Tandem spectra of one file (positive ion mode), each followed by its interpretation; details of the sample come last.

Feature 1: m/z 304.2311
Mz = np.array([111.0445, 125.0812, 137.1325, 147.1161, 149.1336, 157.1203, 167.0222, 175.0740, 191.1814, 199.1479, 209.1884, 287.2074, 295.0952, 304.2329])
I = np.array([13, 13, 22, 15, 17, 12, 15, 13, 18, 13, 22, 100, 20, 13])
Best ion formula, uncertain: C16H34NO2S+. This scan alone may not settle the call. Retention 362 s.

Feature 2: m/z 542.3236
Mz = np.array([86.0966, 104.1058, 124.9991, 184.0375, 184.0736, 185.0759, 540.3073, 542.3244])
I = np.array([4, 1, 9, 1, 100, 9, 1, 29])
The ion is C28H49NO7P+. Class: Glycerophospholipids. Retention 391 s.
Peak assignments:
542.3244 C28H49NO7P+ (precursor)
184.0736 C5H15NO4P+
124.9991 C2H6O4P+

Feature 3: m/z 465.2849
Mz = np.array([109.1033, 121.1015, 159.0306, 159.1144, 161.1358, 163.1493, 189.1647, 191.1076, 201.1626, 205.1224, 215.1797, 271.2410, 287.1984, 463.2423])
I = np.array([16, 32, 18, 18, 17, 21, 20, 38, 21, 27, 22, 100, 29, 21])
C26H41O7+; most likely C26H40O7 as [M+H]+. No structure assigned. Retention 353 s.

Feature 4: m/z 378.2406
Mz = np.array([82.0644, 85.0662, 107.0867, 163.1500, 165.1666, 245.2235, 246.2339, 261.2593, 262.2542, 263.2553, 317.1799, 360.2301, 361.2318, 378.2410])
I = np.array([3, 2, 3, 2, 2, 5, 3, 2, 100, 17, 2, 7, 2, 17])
The ion is C18H37NO5P+. Much of the strong signal is not assigned to this ion. Retention 352 s.

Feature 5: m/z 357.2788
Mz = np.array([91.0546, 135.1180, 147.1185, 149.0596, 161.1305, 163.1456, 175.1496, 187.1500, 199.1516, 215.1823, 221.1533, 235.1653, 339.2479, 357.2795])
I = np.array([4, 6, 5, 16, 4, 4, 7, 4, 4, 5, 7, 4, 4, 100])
The ion is C24H37O2+. Retention 392 s.

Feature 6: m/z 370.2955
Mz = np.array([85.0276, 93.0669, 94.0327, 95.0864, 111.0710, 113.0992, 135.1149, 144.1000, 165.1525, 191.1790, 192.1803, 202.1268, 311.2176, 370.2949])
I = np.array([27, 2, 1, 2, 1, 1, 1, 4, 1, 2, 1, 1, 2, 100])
The ion is C21H40NO4+. This scan alone may not settle the call. Retention 380 s.
Peak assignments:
370.2949 C21H40NO4+ (precursor)
191.1790 C14H23+ (loss of C7H17NO4)
85.0276 C4H5O2+

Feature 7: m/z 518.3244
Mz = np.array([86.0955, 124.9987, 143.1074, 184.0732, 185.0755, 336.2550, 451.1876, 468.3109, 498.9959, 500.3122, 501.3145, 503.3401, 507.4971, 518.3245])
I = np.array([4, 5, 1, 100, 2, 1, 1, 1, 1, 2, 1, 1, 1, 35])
C26H49NO7P+; most likely C26H48NO7P as [M+H]+. No structure assigned. Class: Glycerophospholipids. Retention 388 s.
Peak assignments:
518.3245 C26H49NO7P+ (precursor)
184.0732 C5H15NO4P+
124.9987 C2H6O4P+

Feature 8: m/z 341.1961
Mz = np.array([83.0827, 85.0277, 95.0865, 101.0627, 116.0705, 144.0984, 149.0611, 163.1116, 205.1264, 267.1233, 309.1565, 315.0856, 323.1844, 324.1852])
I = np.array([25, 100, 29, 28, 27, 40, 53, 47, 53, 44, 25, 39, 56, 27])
Best ion formula, uncertain: C18H29O6+. This scan alone may not settle the call. Much of the strong signal is not assigned to this ion. Retention 355 s.

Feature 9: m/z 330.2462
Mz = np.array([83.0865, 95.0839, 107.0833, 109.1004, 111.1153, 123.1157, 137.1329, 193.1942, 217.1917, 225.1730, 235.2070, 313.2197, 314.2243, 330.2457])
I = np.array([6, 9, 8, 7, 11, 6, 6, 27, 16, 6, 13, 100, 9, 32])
Best ion formula, uncertain: C18H36NO2S+. Retention 381 s.
Peak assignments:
330.2457 C18H36NO2S+ (precursor)
313.2197 C18H33O2S+ (loss of NH3)
193.1942 C14H25+ (loss of C4H11NO2S)
137.1329 C10H17+ (loss of C8H19NO2S)
123.1157 C9H15+
109.1004 C8H13+

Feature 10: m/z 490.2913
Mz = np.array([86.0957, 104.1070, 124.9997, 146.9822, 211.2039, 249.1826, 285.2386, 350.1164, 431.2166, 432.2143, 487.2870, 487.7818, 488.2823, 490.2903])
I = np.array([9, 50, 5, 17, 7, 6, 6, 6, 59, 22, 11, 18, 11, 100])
A weak lead: LPC 14:0, C22H46NO7P, [M+Na]+. Retention 388 s.
Peak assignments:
490.2903 C22H46NNaO7P+ (precursor)
431.2166 C19H37NaO7P+ (loss of C3H9N)
249.1826 C14H26NaO2+
146.9822 C2H5NaO4P+
104.1070 C5H14NO+
86.0957 C5H12N+

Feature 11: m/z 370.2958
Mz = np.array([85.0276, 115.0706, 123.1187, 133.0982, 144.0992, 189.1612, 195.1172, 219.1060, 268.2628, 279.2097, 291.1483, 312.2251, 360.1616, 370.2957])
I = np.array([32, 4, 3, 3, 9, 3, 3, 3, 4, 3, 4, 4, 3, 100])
Best ion formula, uncertain: C21H40NO4+. Retention 377 s.
Peak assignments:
370.2957 C21H40NO4+ (precursor)
268.2628 C17H34NO+ (loss of C4H6O3)
195.1172 C15H15+ (loss of C6H25NO4)
85.0276 C4H5O2+

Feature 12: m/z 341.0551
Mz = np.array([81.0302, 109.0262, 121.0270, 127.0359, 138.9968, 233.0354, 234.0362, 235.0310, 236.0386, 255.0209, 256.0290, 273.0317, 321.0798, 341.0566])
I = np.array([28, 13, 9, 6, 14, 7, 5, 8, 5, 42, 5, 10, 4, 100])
No confident formula. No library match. Retention 373 s.

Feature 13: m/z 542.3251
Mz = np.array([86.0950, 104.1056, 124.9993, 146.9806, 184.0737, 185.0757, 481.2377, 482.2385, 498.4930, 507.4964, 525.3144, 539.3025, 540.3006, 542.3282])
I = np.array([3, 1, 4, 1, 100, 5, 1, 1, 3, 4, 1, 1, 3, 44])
C28H49NO7P+; most likely C28H48NO7P as [M+H]+. No structure assigned. Class: Glycerophospholipids. This scan alone may not settle the call. Retention 392 s.
Peak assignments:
542.3282 C28H49NO7P+ (precursor)
184.0737 C5H15NO4P+
124.9993 C2H6O4P+

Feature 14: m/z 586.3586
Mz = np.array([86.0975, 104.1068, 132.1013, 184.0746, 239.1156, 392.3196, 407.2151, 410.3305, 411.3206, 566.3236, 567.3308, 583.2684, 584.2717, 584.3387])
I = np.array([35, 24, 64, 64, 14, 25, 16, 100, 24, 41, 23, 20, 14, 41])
Fragments with one fitting formula: 132.1013 C6H14NO2+, 104.1068 C5H14NO+. No confident formula. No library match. Retention 366 s.

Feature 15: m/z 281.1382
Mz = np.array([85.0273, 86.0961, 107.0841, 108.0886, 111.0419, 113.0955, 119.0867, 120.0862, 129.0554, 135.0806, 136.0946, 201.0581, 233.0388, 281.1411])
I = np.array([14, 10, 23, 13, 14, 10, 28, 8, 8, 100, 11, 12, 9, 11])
Best ion formula, uncertain: C15H21O5+. This scan alone may not settle the call. Retention 374 s.
Peak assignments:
135.0806 C9H11O+ (loss of C6H10O4)
113.0955 C7H13O+ (loss of C8H8O4)
85.0273 C4H5O2+ (loss of C11H16O3)

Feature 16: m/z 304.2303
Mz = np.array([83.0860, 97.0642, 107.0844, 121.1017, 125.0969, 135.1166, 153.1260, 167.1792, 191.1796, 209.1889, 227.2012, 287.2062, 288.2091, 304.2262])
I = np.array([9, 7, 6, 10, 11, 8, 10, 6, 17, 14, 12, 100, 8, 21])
Best ion formula, uncertain: C16H34NO2S+. This scan alone may not settle the call. Retention 360 s.

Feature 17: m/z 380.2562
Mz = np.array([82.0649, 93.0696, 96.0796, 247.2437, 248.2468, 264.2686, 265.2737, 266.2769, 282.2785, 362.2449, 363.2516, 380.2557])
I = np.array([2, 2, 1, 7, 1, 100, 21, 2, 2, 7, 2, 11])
The ion is C18H39NO5P+. Much of the strong signal is not assigned to this ion. Retention 383 s.

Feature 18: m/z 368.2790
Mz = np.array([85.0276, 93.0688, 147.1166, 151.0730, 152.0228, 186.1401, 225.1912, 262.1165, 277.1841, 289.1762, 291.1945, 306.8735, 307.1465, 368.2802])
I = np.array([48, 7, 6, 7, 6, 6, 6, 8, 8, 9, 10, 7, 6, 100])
Best ion formula, uncertain: C21H38NO4+. Retention 361 s.

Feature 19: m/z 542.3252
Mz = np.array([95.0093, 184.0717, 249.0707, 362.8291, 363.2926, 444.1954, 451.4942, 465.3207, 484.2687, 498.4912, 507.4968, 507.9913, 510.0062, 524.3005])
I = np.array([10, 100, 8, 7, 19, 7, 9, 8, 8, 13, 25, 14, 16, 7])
The ion is C28H49NO7P+. Class: Glycerophospholipids. This scan alone may not settle the call. Retention 394 s.
Peak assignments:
184.0717 C9H12O4+•

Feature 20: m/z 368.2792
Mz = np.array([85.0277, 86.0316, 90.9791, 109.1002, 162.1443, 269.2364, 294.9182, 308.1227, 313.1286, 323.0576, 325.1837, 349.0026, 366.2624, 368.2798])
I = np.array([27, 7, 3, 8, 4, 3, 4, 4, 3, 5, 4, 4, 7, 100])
The ion is C21H38NO4+. Retention 352 s.

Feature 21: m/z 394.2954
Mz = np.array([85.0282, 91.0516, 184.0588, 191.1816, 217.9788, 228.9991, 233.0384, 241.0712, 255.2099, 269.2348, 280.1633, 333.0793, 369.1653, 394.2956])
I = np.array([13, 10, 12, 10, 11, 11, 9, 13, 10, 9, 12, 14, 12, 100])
Best ion formula, uncertain: C23H40NO4+. This scan alone may not settle the call. Retention 381 s.

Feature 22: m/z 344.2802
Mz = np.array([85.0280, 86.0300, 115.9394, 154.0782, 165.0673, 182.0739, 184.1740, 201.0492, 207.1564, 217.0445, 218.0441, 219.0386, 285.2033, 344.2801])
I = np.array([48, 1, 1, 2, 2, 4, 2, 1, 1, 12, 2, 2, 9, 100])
Best ion formula, uncertain: C19H38NO4+. Class: Fatty Acyls. Retention 352 s.
Peak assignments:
344.2801 C19H38NO4+ (precursor)
85.0280 C4H5O2+

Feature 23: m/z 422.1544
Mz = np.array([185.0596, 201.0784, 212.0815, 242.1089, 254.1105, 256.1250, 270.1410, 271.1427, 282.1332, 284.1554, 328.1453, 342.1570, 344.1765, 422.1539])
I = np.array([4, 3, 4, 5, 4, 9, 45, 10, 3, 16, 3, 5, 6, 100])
Tentatively CC(C)c1nc(N(C)S(C)(=O)=O)nc(-c2ccc(F)cc2)c1C=CC1OCCO1 or a related isomer (C20H24FN3O4S, [M+H]+). Retention 392 s.
Peak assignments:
422.1539 C20H25FN3O4S+ (precursor)
344.1765 C19H23FN3O2+ (loss of CH2O2S)
342.1570 C19H22N2O4+•
328.1453 C18H19FN3O2+ (loss of C2H6O2S)
284.1554 C17H19FN3+ (loss of C3H6O4S)

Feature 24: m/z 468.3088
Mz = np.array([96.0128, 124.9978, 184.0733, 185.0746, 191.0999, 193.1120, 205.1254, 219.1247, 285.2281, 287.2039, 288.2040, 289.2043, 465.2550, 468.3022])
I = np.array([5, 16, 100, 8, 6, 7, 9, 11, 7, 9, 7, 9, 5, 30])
Best ion formula, uncertain: C22H47NO7P+. Class: Glycerophospholipids. Retention 379 s.
Peak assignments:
468.3022 C22H47NO7P+ (precursor)
219.1247 C13H17NO2+•
184.0733 C5H15NO4P+

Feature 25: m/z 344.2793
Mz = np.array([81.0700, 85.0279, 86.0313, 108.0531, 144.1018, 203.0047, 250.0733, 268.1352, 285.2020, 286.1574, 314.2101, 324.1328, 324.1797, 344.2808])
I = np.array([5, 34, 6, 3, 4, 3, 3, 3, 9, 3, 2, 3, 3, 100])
Fragments with one fitting formula: 144.1018 C7H14NO2+, 85.0279 C4H5O2+, 81.0700 C6H9+. Candidate ion formulas, none certain: C19H38NO4+ (29% of fragment height). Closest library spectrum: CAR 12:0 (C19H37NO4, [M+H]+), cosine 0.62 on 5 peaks; too weak to name it. Retention 355 s.

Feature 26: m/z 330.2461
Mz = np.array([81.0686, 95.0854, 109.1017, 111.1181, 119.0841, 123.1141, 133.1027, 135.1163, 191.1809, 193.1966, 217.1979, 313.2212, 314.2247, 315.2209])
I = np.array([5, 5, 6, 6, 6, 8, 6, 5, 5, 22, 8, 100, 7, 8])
Best ion formula, uncertain: C18H36NO2S+. This scan alone may not settle the call. Retention 382 s.

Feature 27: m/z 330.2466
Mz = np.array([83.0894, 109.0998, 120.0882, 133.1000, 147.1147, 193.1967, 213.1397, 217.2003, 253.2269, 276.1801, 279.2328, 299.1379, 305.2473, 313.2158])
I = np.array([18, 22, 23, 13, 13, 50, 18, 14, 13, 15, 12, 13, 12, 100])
No confident formula. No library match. Retention 383 s.

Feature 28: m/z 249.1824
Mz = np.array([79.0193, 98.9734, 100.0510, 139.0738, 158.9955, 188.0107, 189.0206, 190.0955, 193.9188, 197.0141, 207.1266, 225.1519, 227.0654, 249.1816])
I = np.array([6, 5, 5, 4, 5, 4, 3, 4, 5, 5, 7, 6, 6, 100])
The ion is C14H26NaO2+. Another ion of the same compound would help confirm this. Retention 367 s.

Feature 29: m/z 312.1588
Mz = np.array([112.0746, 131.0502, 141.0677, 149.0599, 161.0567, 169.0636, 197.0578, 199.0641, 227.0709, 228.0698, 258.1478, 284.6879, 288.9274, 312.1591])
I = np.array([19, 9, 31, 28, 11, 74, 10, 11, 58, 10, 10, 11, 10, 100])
[M+H]+ of C19H21NO3, probably Piperettine, O=C(C=CC=CC=Cc1ccc2c(c1)OCO2)N1CCCCC1. Retention 393 s.

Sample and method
Source: Homo sapiens
Instrument: maXis 4G
Preparation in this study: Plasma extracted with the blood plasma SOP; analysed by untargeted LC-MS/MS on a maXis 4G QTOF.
Material: blood plasma
Clinical group: liver cirrhosis
Study: Nobel twin study blood plasma
Repository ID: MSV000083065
